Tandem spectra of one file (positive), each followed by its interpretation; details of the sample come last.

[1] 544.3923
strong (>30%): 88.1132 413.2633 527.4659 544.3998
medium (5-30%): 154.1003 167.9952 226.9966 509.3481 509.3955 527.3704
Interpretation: Small ions: 88.1132 C5H14N+. RT = 225 s

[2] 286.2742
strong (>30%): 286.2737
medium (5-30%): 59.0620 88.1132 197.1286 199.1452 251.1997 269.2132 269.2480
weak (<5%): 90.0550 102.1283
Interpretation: Likely formula C17H35NO2 ([M+H]+, ion C17H36NO2+). RT = 236 s

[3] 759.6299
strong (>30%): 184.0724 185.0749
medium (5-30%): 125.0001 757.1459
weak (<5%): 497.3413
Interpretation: A weak lead: SM 38:2;O2, C43H85N2O6P, [M+H]+. The selected precursor is its M+2 isotope peak. RT = 374 s

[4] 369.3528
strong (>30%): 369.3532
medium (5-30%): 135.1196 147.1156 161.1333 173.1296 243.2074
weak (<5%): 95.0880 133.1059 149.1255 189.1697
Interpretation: Small ions: 161.1333 C12H17+. RT = 376 s

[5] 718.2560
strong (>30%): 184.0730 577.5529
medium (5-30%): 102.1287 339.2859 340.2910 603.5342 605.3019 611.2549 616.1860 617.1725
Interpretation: Small ions: 102.1287 C6H16N+. RT = 436 s

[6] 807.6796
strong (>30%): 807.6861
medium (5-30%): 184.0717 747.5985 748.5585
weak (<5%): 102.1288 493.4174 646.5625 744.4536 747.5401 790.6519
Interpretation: Neutral losses: NH3 to 790.6519. Small ions: 102.1288 C6H16N+. RT = 508 s

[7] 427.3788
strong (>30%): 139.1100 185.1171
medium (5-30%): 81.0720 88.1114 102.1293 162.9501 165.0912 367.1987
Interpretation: Best ion formula, uncertain: C26H51O4+. This spectrum alone may not be enough to confirm it. RT = 509 s.
Fragment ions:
- 165.0912: C10H13O2+
- 185.1171: C10H17O3+
Candidates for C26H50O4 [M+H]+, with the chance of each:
- Dioctyl sebacate, CCCCCCCCOC(=O)CCCCCCCCC(=O)OCCCCCCCC 20%
- bis (2ethylhexyl) sebacate, CCCCC(CC)COC(=O)CCCCCCCCC(=O)OCC(CC)CCCC 9%
- something else 71%

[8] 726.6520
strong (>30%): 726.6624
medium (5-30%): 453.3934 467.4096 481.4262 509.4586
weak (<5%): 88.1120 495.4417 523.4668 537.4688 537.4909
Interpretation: Small ions: 88.1120 C5H14N+. Formula candidates: C44H89NO4P+, score 0.39. RT = 570 s

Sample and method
Study design: Plasma untargeted metabolomics and lipidomics of scleroderma patients at low or high risk of pulmonary arterial hypertension (PAH) compared with healthy controls. High-risk patients underwent catheterization and were classed as normal, borderline or PAH. Blood was drawn at rest and at peak exercise.
Sample: method: reversed-phase LC-MS, positive mode, QTOF; run type: pooled QC
Dataset: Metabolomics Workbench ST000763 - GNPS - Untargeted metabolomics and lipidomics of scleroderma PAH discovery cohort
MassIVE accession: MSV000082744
